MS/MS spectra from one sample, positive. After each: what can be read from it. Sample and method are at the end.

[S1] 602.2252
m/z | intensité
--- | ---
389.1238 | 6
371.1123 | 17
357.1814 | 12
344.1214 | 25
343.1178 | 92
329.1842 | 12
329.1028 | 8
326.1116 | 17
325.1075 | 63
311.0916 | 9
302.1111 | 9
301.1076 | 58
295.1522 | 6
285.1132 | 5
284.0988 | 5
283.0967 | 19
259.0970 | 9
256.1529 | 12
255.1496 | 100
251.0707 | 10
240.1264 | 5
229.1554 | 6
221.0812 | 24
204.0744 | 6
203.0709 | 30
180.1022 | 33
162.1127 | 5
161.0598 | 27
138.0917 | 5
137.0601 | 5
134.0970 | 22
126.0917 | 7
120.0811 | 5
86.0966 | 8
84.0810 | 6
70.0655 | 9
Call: Fragments with one fitting formula: 162.1127 C7H16NO3+, 137.0601 C8H9O2+, 134.0970 C9H12N+, 126.0917 C7H12NO+, 86.0966 C5H12N+, 84.0810 C5H10N+, 70.0655 C4H8N+. No formula scored well. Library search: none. Elutes at 217 s.

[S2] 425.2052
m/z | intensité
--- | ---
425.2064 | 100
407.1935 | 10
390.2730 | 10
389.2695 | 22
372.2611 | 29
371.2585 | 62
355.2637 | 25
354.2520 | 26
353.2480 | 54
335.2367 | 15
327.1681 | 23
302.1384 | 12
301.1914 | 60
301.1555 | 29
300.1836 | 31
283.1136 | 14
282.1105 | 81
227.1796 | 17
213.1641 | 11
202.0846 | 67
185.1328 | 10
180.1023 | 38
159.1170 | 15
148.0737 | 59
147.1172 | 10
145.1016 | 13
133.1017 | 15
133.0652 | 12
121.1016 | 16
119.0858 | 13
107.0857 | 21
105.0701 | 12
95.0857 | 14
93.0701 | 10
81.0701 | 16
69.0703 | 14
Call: Fragments with one fitting formula: 159.1170 C12H15+, 147.1172 C11H15+, 145.1016 C11H13+, 133.1017 C10H13+, 121.1016 C9H13+, 119.0858 C9H11+, 107.0857 C8H11+, 105.0701 C8H9+, 95.0857 C7H11+, 93.0701 C7H9+, 81.0701 C6H9+, 69.0703 C5H9+. No formula scored well. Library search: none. Elutes at 220 s.

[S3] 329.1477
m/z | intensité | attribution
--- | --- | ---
329.1477 | 100 | C16H22N2NaO4+ (precursor)
314.1758 | 3 | 
312.2537 | 2 | 
282.1451 | 1 | 
247.0755 | 2 | 
204.0637 | 3 | C9H11NNaO3+
191.0558 | 11 | C8H10NNaO3+•
180.1023 | 2 | C10H14NO2+
165.0548 | 2 | C9H9O3+
149.0601 | 3 | C9H9O2+
147.0445 | 2 | C9H7O2+
132.1023 | 2 | C6H14NO2+
132.0425 | 4 | C6H7NNaO+
130.0867 | 2 | C6H12NO2+
129.1027 | 2 | C6H13N2O+
126.0917 | 5 | C7H12NO+
123.0442 | 2 | C7H7O2+
122.0715 | 2 | 
121.0651 | 2 | C8H9O+
120.0809 | 2 | C8H10N+
119.0859 | 2 | C9H11+
116.0709 | 2 | C5H10NO2+
109.1015 | 1 | C8H13+
107.0492 | 2 | C7H7O+
95.0857 | 2 | C7H11+
95.0492 | 2 | C6H7O+
93.0700 | 2 | C7H9+
89.0599 | 4 | 
86.0966 | 8 | C5H12N+
85.0650 | 2 | C5H9O+
84.0810 | 9 | C5H10N+
83.0857 | 2 | C6H11+
81.0700 | 2 | C6H9+
72.0812 | 6 | C4H10N+
70.0655 | 4 | C4H8N+
55.0548 | 2 | C4H7+
Call: Best ion formula, uncertain: C16H22N2NaO4+. Estimated probability 0.51. Elutes at 170 s.

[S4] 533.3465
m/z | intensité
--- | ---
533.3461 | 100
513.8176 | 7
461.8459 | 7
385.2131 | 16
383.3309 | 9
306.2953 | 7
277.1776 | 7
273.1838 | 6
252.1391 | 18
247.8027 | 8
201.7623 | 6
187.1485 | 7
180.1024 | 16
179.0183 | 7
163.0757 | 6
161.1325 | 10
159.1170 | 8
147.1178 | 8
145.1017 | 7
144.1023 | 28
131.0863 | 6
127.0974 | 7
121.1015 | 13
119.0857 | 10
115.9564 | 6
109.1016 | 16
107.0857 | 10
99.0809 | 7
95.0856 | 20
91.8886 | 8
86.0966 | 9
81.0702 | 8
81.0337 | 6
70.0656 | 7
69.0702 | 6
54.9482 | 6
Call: Fragments with one fitting formula: 161.1325 C12H17+, 159.1170 C12H15+, 145.1017 C11H13+, 144.1023 C7H14NO2+, 131.0863 C10H11+, 121.1015 C9H13+, 119.0857 C9H11+, 109.1016 C8H13+, 107.0857 C8H11+, 99.0809 C6H11O+, 95.0856 C7H11+, 86.0966 C5H12N+, 81.0702 C6H9+, 81.0337 C5H5O+, 70.0656 C4H8N+, 69.0702 C5H9+. Possible markers: 86.0966 (leucine or isoleucine immonium), 70.0656 (proline immonium). No formula scored well. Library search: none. Elutes at 246 s.

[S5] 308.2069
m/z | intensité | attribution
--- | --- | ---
291.1957 | 8 | 
291.0869 | 5 | 
287.1168 | 4 | 
273.1853 | 9 | 
273.1699 | 8 | C14H25O5+
255.1595 | 6 | C14H23O4+
217.1074 | 9 | 
182.1182 | 6 | 
174.0849 | 12 | 
173.0813 | 100 | 
164.1366 | 5 | 
163.1331 | 64 | C8H19O3+
155.0706 | 27 | C8H11O3+
145.1228 | 23 | C8H17O2+
145.1014 | 4 | C11H13+
138.0918 | 7 | 
133.1015 | 5 | C10H13+
129.0549 | 4 | C6H9O3+
126.0917 | 5 | 
125.0965 | 5 | C8H13O+
121.0651 | 5 | C8H9O+
111.0443 | 18 | C6H7O2+
109.1016 | 5 | C8H13+
107.0705 | 16 | C4H11O3+
101.0963 | 6 | C6H13O+
101.0600 | 8 | C5H9O2+
97.1014 | 4 | C7H13+
95.0858 | 5 | C7H11+
93.0700 | 5 | C7H9+
91.8887 | 4 | 
89.0599 | 39 | C4H9O2+
83.0857 | 6 | C6H11+
83.0493 | 5 | C5H7O+
81.0702 | 6 | C6H9+
57.0704 | 7 | C4H9+
55.0548 | 7 | C4H7+
Call: The ion is C14H30NO6+. Estimated probability 1.00. Elutes at 233 s.

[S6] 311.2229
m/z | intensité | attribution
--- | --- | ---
295.0952 | 38 | 
293.2116 | 31 | C18H29O3+
277.2169 | 25 | 
277.0862 | 30 | 
276.2041 | 22 | 
275.2010 | 68 | C18H27O2+
245.1035 | 26 | 
239.1799 | 17 | C18H23+
218.0236 | 19 | 
156.0768 | 100 | 
156.0117 | 89 | 
149.0964 | 24 | C10H13O+
147.1172 | 23 | C11H15+
145.1018 | 22 | C11H13+
135.1173 | 21 | C10H15+
133.1017 | 32 | C10H13+
131.0860 | 19 | C10H11+
126.0917 | 18 | 
125.0965 | 81 | C8H13O+
121.1016 | 33 | C9H13+
119.0860 | 34 | C9H11+
111.0807 | 18 | C7H11O+
109.1016 | 30 | C8H13+
108.0447 | 59 | 
107.0858 | 42 | C8H11+
107.0494 | 27 | C7H7O+
105.0701 | 29 | C8H9+
99.0807 | 36 | C6H11O+
95.0857 | 56 | C7H11+
93.0700 | 35 | C7H9+
92.0496 | 22 | 
83.0858 | 25 | C6H11+
81.0701 | 48 | C6H9+
69.0702 | 23 | C5H9+
67.0546 | 30 | C5H7+
55.0548 | 18 | C4H7+
Call: The ion is C18H31O4+. Estimated probability 1.00. Elutes at 199 s.

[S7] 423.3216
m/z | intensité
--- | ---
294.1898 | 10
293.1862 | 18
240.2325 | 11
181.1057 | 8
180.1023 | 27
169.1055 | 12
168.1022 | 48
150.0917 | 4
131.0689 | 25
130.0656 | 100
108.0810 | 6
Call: Fragments with one fitting formula: 130.0656 C9H8N+, 108.0810 C7H10N+. Possible markers: 130.0656 (indole methylene). Formula candidates: C24H43N2O4+, score 0.26. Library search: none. Elutes at 253 s.

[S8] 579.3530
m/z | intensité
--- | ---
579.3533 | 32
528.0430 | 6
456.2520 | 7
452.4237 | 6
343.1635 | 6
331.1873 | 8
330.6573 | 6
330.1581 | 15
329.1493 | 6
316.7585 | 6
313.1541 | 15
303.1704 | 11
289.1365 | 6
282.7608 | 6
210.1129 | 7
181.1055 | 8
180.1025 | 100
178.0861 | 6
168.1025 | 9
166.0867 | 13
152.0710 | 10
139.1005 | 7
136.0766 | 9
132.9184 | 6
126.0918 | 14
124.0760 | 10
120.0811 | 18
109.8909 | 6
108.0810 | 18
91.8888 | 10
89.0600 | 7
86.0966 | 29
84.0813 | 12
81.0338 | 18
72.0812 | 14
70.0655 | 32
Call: Fragments with one fitting formula: 168.1025 C9H14NO2+, 166.0867 C9H12NO2+, 152.0710 C8H10NO2+, 126.0918 C7H12NO+, 124.0760 C7H10NO+, 120.0811 C8H10N+, 108.0810 C7H10N+, 89.0600 C4H9O2+, 86.0966 C5H12N+, 84.0813 C5H10N+, 81.0338 C5H5O+, 72.0812 C4H10N+, 70.0655 C4H8N+. Possible markers: 120.0811 (phenylalanine immonium), 86.0966 (leucine or isoleucine immonium), 70.0655 (proline immonium). No formula scored well. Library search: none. Elutes at 200 s.

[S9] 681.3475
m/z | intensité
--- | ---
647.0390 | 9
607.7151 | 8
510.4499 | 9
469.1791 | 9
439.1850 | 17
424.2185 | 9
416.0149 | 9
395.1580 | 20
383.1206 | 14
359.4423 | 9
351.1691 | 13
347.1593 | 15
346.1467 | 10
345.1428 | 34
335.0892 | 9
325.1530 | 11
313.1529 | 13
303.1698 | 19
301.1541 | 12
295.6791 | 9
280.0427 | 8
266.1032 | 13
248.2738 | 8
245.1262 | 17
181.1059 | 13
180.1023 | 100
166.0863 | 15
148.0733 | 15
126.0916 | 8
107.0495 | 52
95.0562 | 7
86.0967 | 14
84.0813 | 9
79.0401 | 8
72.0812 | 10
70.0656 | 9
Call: Fragments with one fitting formula: 126.0916 C7H12NO+, 107.0495 C7H7O+, 86.0967 C5H12N+, 84.0813 C5H10N+, 72.0812 C4H10N+, 70.0656 C4H8N+. No formula scored well. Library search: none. Elutes at 227 s.

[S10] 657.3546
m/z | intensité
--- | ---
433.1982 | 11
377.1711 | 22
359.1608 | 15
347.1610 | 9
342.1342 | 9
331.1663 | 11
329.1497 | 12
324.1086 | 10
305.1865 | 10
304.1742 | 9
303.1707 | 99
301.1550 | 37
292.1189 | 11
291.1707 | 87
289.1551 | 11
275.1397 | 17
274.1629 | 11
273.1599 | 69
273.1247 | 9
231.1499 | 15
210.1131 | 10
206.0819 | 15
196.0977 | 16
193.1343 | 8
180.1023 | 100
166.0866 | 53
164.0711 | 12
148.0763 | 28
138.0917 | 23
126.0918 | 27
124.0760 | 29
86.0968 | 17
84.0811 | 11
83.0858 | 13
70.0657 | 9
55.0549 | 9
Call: Fragments with one fitting formula: 138.0917 C8H12NO+, 126.0918 C7H12NO+, 124.0760 C7H10NO+, 86.0968 C5H12N+, 84.0811 C5H10N+, 83.0858 C6H11+, 70.0657 C4H8N+, 55.0549 C4H7+. Possible markers: 86.0968 (leucine or isoleucine immonium). Formula candidates: C39H49N2O7+, score 0.20. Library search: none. Elutes at 215 s.

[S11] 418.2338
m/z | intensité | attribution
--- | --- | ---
418.2322 | 9 | C22H32N3O5+ (precursor)
359.1055 | 14 | 
294.1536 | 17 | 
293.1499 | 100 | C15H21N2O4+
291.1709 | 8 | C16H23N2O3+
276.1240 | 8 | C15H18NO4+
275.1392 | 6 | C15H19N2O3+
258.1605 | 11 | C15H20N3O+
249.1600 | 37 | C14H21N2O2+
232.1334 | 28 | C14H18NO2+
221.1368 | 7 | 
220.1335 | 45 | C13H18NO2+
206.1181 | 28 | C12H16NO2+
202.0849 | 5 | 
194.1181 | 17 | C11H16NO2+
188.1439 | 5 | C13H18N+
188.0710 | 11 | C11H10NO2+
181.1058 | 4 | 
180.1022 | 28 | C10H14NO2+
170.0603 | 5 | C11H8NO+
168.1020 | 7 | C9H14NO2+
166.0865 | 17 | C9H12NO2+
159.0919 | 9 | C10H11N2+
149.0600 | 5 | C9H9O2+
133.0651 | 9 | C9H9O+
130.0656 | 6 | C9H8N+
128.0709 | 16 | C6H10NO2+
126.0917 | 7 | C7H12NO+
120.0811 | 7 | C8H10N+
107.0493 | 12 | C7H7O+
86.0966 | 13 | C5H12N+
84.0810 | 9 | C5H10N+
83.0857 | 6 | C6H11+
72.0811 | 8 | C4H10N+
70.0655 | 5 | C4H8N+
56.0500 | 12 | C3H6N+
Call: Best ion formula, uncertain: C22H32N3O5+. Estimated probability 0.56. Elutes at 188 s.

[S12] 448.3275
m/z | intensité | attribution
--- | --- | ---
317.2481 | 23 | C21H33O2+
236.1728 | 8 | 
235.1697 | 51 | C15H23O2+
217.1591 | 6 | C15H21O+
199.1488 | 6 | C15H19+
196.1422 | 13 | 
195.1387 | 100 | C12H19O2+
193.1231 | 10 | C12H17O2+
191.0560 | 8 | C7H11O6+
180.1023 | 13 | C10H14NO2+
159.1171 | 7 | C12H15+
147.1172 | 9 | C11H15+
146.0581 | 7 | 
145.1018 | 11 | C11H13+
135.1173 | 8 | C10H15+
135.0807 | 9 | C9H11O+
133.1017 | 13 | C10H13+
131.0861 | 16 | C10H11+
121.1015 | 15 | C9H13+
121.0652 | 15 | C8H9O+
119.0860 | 13 | C9H11+
117.0702 | 8 | C9H9+
109.1015 | 11 | C8H13+
107.0857 | 12 | C8H11+
105.0701 | 8 | C8H9+
99.0806 | 6 | C6H11O+
97.0651 | 8 | C6H9O+
95.0858 | 15 | C7H11+
95.0496 | 7 | C6H7O+
93.0701 | 13 | C7H9+
83.0858 | 11 | C6H11+
81.0701 | 16 | C6H9+
81.0338 | 37 | C5H5O+
79.0545 | 9 | C6H7+
71.0859 | 10 | C5H11+
67.0547 | 10 | C5H7+
Call: Ion C23H46NO7+, likely [M+NH4]+ of C23H42O7; structure open. This ion alone may not settle the call. Estimated probability 0.72. Elutes at 238 s.

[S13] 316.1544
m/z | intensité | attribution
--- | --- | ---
300.1315 | 6 | 
299.1409 | 6 | 
299.1262 | 18 | 
289.1554 | 16 | 
282.1210 | 7 | 
281.1174 | 35 | C18H17O3+
271.1443 | 11 | 
264.1105 | 7 | 
263.1071 | 19 | C18H15O2+
257.1288 | 16 | 
245.0965 | 5 | C18H13O+
229.1338 | 23 | 
201.0554 | 5 | C12H9O3+
194.1183 | 5 | C11H16NO2+
192.1024 | 5 | C11H14NO2+
159.0807 | 7 | C11H11O+
149.0601 | 12 | C9H9O2+
145.0652 | 9 | C10H9O+
134.0685 | 9 | 
133.1016 | 5 | C10H13+
133.0652 | 100 | C9H9O+
131.0860 | 5 | C10H11+
123.0807 | 4 | C8H11O+
121.1015 | 6 | C9H13+
121.0652 | 5 | C8H9O+
119.0860 | 8 | C9H11+
109.1014 | 5 | C8H13+
107.0857 | 7 | C8H11+
107.0494 | 64 | C7H7O+
105.0701 | 5 | C8H9+
95.0857 | 13 | C7H11+
93.0701 | 7 | C7H9+
81.0702 | 10 | C6H9+
81.0338 | 8 | C5H5O+
71.0859 | 5 | C5H11+
67.0546 | 7 | C5H7+
Call: Tentatively Enterolactone, O=C1OCC(Cc2cccc(O)c2)C1Cc1cccc(O)c1 (C18H18O4, [M+NH4]+). Likely class: Furanoid lignans. Estimated probability 0.61. Elutes at 230 s.
Ranked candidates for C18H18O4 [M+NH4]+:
  Enterolactone, O=C1OCC(Cc2cccc(O)c2)C1Cc1cccc(O)c1 0.61
  4,5-bis[(3-hydroxyphenyl)methyl]oxolan-3-one, O=C1COC(Cc2cccc(O)c2)C1Cc1cccc(O)c1 0.09
  4,4-bis[(3-hydroxyphenyl)methyl]oxolan-2-one, O=C1CC(Cc2cccc(O)c2)(Cc2cccc(O)c2)CO1 0.05
  none of these 0.25

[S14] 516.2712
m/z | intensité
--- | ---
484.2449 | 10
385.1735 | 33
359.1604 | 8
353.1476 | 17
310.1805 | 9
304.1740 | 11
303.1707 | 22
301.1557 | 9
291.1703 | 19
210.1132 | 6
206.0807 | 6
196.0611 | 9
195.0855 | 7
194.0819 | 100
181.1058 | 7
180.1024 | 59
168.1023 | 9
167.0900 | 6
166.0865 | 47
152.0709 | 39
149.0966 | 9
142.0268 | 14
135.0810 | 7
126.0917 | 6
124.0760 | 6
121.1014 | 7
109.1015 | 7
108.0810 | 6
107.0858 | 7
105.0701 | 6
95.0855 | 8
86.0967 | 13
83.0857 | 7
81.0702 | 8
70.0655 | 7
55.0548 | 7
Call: Fragments with one fitting formula: 152.0709 C8H10NO2+, 149.0966 C10H13O+, 135.0810 C9H11O+, 126.0917 C7H12NO+, 124.0760 C7H10NO+, 121.1014 C9H13+, 109.1015 C8H13+, 108.0810 C7H10N+, 107.0858 C8H11+, 105.0701 C8H9+, 95.0855 C7H11+, 86.0967 C5H12N+, 83.0857 C6H11+, 81.0702 C6H9+, 70.0655 C4H8N+, 55.0548 C4H7+. Formula candidates: C27H38N3O7+, score 0.42. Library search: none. Elutes at 218 s.

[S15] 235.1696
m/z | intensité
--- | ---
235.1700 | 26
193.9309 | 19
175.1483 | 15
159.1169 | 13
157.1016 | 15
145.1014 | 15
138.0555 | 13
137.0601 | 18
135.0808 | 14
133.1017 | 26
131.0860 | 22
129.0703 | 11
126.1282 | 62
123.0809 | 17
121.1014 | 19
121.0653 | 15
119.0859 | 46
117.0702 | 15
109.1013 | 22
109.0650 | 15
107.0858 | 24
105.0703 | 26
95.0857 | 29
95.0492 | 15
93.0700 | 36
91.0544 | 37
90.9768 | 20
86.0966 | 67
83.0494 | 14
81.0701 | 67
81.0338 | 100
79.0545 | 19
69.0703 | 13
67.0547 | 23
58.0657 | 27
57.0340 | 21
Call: Losses from the precursor: C2H4O2 to 175.1483. Fragments with one fitting formula: 159.1169 C12H15+, 145.1014 C11H13+, 137.0601 C8H9O2+, 135.0808 C9H11O+, 133.1017 C10H13+, 131.0860 C10H11+, 126.1282 C8H16N+, 123.0809 C8H11O+, 121.1014 C9H13+, 121.0653 C8H9O+, 119.0859 C9H11+, 117.0702 C9H9+, 109.1013 C8H13+, 109.0650 C7H9O+, 107.0858 C8H11+, 105.0703 C8H9+, 95.0857 C7H11+, 95.0492 C6H7O+, 93.0700 C7H9+, 91.0544 C7H7+, 86.0966 C5H12N+, 83.0494 C5H7O+, 81.0701 C6H9+, 81.0338 C5H5O+, 79.0545 C6H7+, 69.0703 C5H9+, 67.0547 C5H7+, 58.0657 C3H8N+, 57.0340 C3H5O+. Possible markers: 91.0544 (benzyl or tropylium), 86.0966 (leucine or isoleucine immonium). No formula scored well. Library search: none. Elutes at 217 s.

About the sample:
Species: Homo sapiens
Instrument: Q Exactive
Preparation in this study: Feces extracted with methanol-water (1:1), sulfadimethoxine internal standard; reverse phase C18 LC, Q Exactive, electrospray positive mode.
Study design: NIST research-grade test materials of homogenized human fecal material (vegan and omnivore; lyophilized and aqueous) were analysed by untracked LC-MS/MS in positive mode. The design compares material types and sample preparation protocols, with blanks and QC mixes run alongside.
Treatment: omnivore diet
Material: feces
Method: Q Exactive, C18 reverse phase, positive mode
Material form: lyophilized
Extract: methanol-water (1:1)
Project: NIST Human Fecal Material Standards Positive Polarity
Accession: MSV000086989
